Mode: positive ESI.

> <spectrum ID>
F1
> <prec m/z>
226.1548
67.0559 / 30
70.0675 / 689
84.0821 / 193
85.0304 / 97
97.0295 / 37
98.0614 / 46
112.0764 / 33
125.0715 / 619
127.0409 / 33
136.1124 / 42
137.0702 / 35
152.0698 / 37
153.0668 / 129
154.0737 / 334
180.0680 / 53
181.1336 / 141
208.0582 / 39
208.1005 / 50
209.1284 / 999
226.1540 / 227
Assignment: C11H20N3O2+; most likely C11H19N3O2 as [M+H]+. No structure assigned. Confidence 0.81. RT 1.5 min.
Peaks: 84.0821 C5H10N+; 98.0614 C5H8NO+; 125.0715 C6H9N2O+; 136.1124 C9H14N+ (loss of C2H6N2O2); 153.0668 C7H9N2O2+ (loss of C4H11N); 154.0737 C7H10N2O2+•; 181.1336 C10H17N2O+ (loss of CH3NO); 209.1284 C11H17N2O2+ (loss of NH3); 226.1540 C11H20N3O2+ precursor
Ranked candidates for C11H19N3O2 [M+H]+: 30% NCCCCC1NC(=O)C2CCCN2C1=O; 70% none of these

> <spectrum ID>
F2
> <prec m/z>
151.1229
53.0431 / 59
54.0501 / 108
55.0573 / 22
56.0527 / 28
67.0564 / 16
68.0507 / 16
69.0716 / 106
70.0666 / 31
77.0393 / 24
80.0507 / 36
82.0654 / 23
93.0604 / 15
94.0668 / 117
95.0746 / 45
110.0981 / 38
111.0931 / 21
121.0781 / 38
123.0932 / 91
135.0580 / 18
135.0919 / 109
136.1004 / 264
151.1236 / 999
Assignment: Ion formula C9H15N2+; adduct and structure open. This scan alone may not settle the call. RT 1.5 min.

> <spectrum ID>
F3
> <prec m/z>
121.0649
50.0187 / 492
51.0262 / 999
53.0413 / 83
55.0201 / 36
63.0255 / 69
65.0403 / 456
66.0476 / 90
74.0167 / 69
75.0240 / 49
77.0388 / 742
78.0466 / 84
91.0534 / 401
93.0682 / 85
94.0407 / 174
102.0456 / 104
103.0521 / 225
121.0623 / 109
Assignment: Ion formula C8H9O+; adduct and structure open. This ion alone may not settle the call. Much of the strong signal is not assigned to this ion. RT 1.6 min.

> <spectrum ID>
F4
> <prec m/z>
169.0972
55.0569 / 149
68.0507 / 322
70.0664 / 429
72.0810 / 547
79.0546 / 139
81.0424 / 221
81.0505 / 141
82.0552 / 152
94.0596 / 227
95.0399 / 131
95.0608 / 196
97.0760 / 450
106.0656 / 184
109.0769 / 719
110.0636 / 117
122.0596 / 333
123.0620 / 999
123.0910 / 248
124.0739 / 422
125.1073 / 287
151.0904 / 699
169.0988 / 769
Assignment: C8H13N2O2+; most likely C8H12N2O2 as [M+H]+. No structure assigned. Confidence 0.90. RT 1.6 min.
Peaks: 68.0507 C4H6N+; 70.0664 C4H8N+ (loss of C4H5NO2); 72.0810 C4H10N+ (loss of C4H3NO2); 79.0546 C6H7+ (loss of C2H6N2O2); 95.0608 C5H7N2+ (loss of C3H6O2); 97.0760 C5H9N2+ (loss of C3H4O2); 106.0656 C7H8N+ (loss of CH5NO2); 109.0769 C6H9N2+ (loss of C2H4O2); 122.0596 C7H8NO+ (loss of CH5NO); 123.0910 C7H11N2+ (loss of CH2O2); 125.1073 C7H13N2+ (loss of CO2); 169.0988 C8H13N2O2+ precursor

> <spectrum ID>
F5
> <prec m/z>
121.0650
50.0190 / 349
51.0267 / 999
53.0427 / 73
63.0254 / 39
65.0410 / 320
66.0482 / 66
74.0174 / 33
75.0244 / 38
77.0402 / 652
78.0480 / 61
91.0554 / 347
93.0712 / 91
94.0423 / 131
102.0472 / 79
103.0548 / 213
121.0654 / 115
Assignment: Best ion formula, uncertain: C8H9O+. This ion alone may not settle the call. Much of the strong signal is not assigned to this ion. RT 1.6 min.

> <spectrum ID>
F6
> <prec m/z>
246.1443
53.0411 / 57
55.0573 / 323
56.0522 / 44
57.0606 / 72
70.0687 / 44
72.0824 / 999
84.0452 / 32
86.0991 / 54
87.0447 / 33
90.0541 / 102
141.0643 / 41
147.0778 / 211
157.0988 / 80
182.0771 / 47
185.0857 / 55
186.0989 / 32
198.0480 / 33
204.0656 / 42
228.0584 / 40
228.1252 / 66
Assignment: Best ion formula, uncertain: C10H20N3O4+. This ion alone may not settle the call. Much of the strong signal is not assigned to this ion. RT 1.6 min.

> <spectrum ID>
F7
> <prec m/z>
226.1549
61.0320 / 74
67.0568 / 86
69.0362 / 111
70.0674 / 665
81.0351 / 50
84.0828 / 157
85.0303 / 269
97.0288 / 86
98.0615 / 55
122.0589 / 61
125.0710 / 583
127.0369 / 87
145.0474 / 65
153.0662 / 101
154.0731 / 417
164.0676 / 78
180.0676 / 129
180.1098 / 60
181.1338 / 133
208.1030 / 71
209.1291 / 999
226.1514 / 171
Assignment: Best ion formula, uncertain: C11H20N3O2+. This scan alone may not settle the call. Confidence 0.73. RT 1.5 min.
Peaks: 97.0288 C5H5O2+; 125.0710 C6H9N2O+; 153.0662 C7H9N2O2+ (loss of C4H11N); 154.0731 C7H10N2O2+•; 181.1338 C10H17N2O+ (loss of CH3NO); 209.1291 C11H17N2O2+ (loss of NH3)

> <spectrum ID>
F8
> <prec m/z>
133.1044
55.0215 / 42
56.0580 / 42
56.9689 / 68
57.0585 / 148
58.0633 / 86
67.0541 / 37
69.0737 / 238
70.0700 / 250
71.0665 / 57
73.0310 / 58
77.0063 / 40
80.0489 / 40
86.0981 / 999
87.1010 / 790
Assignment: Best ion formula, uncertain: C6H14NO2+. The selected precursor is its M+1 isotope peak. RT 1.5 min.

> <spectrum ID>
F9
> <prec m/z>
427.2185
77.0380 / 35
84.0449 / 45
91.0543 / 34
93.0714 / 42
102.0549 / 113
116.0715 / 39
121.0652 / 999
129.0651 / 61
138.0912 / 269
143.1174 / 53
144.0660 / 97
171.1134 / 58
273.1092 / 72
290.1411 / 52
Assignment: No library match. No formula scored well. By mass alone: 144.0660 C6H10NO3+, 102.0549 C4H8NO2+. RT 1.6 min.

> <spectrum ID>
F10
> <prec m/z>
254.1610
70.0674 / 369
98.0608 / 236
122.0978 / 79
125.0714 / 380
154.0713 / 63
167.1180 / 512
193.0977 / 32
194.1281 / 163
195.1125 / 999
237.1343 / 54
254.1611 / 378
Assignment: Tentatively Verpacamide A, NC(N)=NCCCC1NC(=O)C2CCCN2C1=O or a related isomer (C11H19N5O2, [M+H]+). Confidence 0.66. RT 1.6 min.
Peaks: 98.0608 C5H8NO+; 122.0978 C8H12N+; 125.0714 C6H9N2O+; 167.1180 C9H15N2O+ (loss of C2H5N3O); 194.1281 C10H16N3O+ (loss of CH4N2O); 195.1125 C10H15N2O2+ (loss of CH5N3); 237.1343 C11H17N4O2+ (loss of NH3); 254.1611 C11H20N5O2+ precursor
Ranked candidates for C11H19N5O2 [M+H]+: 66% Verpacamide A, NC(N)=NCCCC1NC(=O)C2CCCN2C1=O; 34% none of these

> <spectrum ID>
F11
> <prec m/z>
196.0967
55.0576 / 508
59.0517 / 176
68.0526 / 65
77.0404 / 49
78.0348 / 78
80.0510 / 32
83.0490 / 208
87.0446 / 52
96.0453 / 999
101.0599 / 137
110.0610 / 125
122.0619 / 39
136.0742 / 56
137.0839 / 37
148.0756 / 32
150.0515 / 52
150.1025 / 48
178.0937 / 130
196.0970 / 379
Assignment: C10H14NO3+; most likely C10H13NO3 as [M+H]+. No structure assigned. This scan alone may not settle the call. Confidence 0.73. RT 1.5 min.
Peaks: 78.0348 C5H4N+; 83.0490 C5H7O+; 87.0446 C4H7O2+; 96.0453 C5H6NO+; 101.0599 C5H9O2+ (loss of C5H5NO); 110.0610 C6H8NO+ (loss of C4H6O2); 196.0970 C10H14NO3+ precursor

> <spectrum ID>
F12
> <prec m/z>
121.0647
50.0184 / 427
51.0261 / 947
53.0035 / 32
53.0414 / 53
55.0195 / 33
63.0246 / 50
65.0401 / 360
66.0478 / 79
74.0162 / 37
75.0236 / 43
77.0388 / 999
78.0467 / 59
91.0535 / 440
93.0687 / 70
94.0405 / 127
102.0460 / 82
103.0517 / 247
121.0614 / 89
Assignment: Ion formula C8H9O+; adduct and structure open. RT 1.5 min.

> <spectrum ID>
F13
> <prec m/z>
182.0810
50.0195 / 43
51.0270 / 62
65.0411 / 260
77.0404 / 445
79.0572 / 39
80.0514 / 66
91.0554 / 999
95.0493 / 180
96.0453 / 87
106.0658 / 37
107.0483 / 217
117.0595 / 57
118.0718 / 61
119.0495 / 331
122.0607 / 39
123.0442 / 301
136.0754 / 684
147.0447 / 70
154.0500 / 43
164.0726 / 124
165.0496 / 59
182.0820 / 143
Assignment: [M+H]+ of C9H11NO3, probably Tyrosine, NC(Cc1ccc(O)cc1)C(=O)O. Confidence 0.87. RT 1.5 min.
Peaks: 91.0554 C7H7+ benzyl/tropylium; 95.0493 C6H7O+ (*c1ccc(O)cc1); 96.0453 C5H6NO+ (loss of C4H6O2); 107.0483 C7H7O+ hydroxybenzyl; 119.0495 C8H7O+ (loss of CH5NO2); 123.0442 C7H7O2+ (loss of C2H5NO); 136.0754 C8H10NO+ tyrosine immonium; 147.0447 C9H7O2+ (loss of H2O + NH3); 154.0500 C7H8NO3+ (loss of C2H4); 182.0820 C9H12NO3+ precursor
Ranked candidates for C9H11NO3 [M+H]+: 87% Tyrosine, NC(Cc1ccc(O)cc1)C(=O)O; 13% none of these

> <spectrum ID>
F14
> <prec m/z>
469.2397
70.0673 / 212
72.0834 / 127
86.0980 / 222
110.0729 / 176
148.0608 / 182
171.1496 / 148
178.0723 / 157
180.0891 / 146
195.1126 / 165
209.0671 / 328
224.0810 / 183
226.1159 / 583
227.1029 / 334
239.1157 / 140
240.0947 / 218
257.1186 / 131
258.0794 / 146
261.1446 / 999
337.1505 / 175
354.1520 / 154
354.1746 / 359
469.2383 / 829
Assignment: C20H33N6O7+; most likely C20H32N6O7 as [M+H]+. No structure assigned. This scan alone may not settle the call. Confidence 0.91. RT 1.6 min.
Peaks: 148.0608 C5H10NO4+; 171.1496 C9H19N2O+; 180.0891 C7H10N5O+; 195.1126 C10H15N2O2+; 226.1159 C5H16N5O5+; 227.1029 C10H15N2O4+; 240.0947 C5H14N5O6+; 257.1186 C16H17O3+; 337.1505 C15H21N4O5+; 354.1520 C15H22N4O6+•; 469.2383 C20H33N6O7+ precursor
Ranked candidates for C20H32N6O7 [M+H]+: 15% NC(=O)CCC(NC(=O)C1CCCN1)C(=O)NC(CCC(N)=O)C(=O)N1CCCC1C(=O)O (in silico); 85% none of these

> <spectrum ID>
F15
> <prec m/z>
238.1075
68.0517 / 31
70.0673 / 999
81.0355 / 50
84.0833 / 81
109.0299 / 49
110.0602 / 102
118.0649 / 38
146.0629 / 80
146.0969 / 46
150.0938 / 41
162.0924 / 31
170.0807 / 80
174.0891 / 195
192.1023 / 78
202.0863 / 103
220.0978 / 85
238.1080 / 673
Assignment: C12H16NO4+; most likely C12H15NO4 as [M+H]+. No structure assigned. RT 1.5 min.

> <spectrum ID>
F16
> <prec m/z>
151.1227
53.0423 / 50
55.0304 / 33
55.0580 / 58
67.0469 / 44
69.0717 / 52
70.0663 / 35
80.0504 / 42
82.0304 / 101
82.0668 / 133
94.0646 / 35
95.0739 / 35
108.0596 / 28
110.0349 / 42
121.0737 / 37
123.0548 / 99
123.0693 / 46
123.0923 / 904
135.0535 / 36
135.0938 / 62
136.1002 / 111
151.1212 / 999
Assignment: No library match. Candidate ion formulas, none certain: C9H15N2+ 0.24. Neutral losses: C2H4 to 123.0923. By mass alone: 123.0923 C7H11N2+. RT 1.6 min.

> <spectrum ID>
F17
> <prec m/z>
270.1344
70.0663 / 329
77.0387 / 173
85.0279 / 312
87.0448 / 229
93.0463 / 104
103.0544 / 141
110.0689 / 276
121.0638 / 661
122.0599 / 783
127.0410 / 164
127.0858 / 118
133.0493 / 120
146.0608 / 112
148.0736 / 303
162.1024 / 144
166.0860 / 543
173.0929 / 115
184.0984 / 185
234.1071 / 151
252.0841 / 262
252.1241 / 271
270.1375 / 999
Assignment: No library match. Candidate ion formulas, none certain: C14H16N5O+ 0.33. Neutral losses: H2O to 252.1241. By mass alone: 162.1024 C9H12N3+, 103.0544 C8H7+, 87.0448 C4H7O2+, 77.0387 C6H5+, 70.0663 C4H8N+. RT 1.6 min.

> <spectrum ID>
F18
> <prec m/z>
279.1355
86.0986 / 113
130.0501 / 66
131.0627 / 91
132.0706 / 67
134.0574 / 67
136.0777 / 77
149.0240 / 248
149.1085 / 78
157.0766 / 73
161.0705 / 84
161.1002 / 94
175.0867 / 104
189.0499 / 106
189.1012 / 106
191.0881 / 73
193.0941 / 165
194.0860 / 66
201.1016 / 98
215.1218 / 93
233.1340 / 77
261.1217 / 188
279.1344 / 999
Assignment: Best ion formula, uncertain: C14H19N2O4+. This spectrum alone may not be enough to confirm it. RT 1.6 min.

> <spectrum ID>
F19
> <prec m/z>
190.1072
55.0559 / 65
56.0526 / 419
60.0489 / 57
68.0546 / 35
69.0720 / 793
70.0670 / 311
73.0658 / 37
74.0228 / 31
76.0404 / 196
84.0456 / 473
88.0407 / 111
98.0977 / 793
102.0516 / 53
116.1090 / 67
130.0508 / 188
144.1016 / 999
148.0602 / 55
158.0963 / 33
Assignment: Ion formula C8H16NO4+; adduct and structure open. This scan alone may not settle the call. Confidence 0.98. RT 1.5 min.
Peaks: 76.0404 C2H6NO2+; 84.0456 C4H6NO+; 98.0977 C6H12N+ (loss of C2H4O4); 130.0508 C5H8NO3+ (loss of C3H8O); 144.1016 C7H14NO2+ (loss of CH2O2); 148.0602 C5H10NO4+ (loss of C3H6)

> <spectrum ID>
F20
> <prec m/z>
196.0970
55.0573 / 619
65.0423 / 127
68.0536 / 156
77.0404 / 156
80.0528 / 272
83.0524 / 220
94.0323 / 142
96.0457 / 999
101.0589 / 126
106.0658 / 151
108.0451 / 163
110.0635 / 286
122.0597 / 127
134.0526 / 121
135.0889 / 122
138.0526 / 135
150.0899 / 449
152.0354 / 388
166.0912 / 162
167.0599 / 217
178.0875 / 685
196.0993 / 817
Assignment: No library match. No formula scored well. Neutral losses: H2O to 178.0875. By mass alone: 108.0451 C6H6NO+, 106.0658 C7H8N+, 96.0457 C5H6NO+. RT 1.6 min.

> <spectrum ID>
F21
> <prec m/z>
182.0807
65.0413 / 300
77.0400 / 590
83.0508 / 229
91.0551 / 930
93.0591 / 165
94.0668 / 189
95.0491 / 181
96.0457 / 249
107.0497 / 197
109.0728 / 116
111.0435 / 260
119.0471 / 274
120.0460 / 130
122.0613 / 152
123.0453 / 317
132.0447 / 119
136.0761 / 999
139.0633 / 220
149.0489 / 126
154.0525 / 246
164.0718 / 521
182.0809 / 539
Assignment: C9H12NO3+; most likely C9H11NO3 as [M+H]+. No structure assigned. Confidence 0.83. RT 1.6 min.
Peaks: 91.0551 C7H7+ (loss of C2H5NO3); 95.0491 C6H7O+ (loss of C3H5NO2); 96.0457 C5H6NO+ (loss of C4H6O2); 107.0497 C7H7O+ (loss of C2H5NO2); 111.0435 C6H7O2+ (loss of C3H5NO); 122.0613 C7H8NO+ (loss of C2H4O2); 123.0453 C7H7O2+ (loss of C2H5NO); 132.0447 C8H6NO+ (loss of CH6O2); 136.0761 C8H10NO+ (loss of CH2O2); 139.0633 C7H9NO2+•; 164.0718 C9H10NO2+ (loss of H2O); 182.0809 C9H12NO3+ precursor

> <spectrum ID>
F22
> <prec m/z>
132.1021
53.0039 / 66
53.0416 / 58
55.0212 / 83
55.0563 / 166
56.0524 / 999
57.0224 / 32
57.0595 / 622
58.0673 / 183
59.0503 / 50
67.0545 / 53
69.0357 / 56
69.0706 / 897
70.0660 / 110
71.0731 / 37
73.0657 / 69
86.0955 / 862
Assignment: Best ion formula, uncertain: C6H14NO2+. May be an in-source fragment. Much of the strong signal is not assigned to this ion. RT 1.5 min.

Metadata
Source given for the study: vinegar
Acquired on: Agilent 5977B,  TripleTOF5600
Material: commercial vinegar
Project: Comprehensive Metabolomic Comparison of Five Cereal Vinegars Using Non-Targeted and Chemical Isotope Labeling LC-MS Analysis
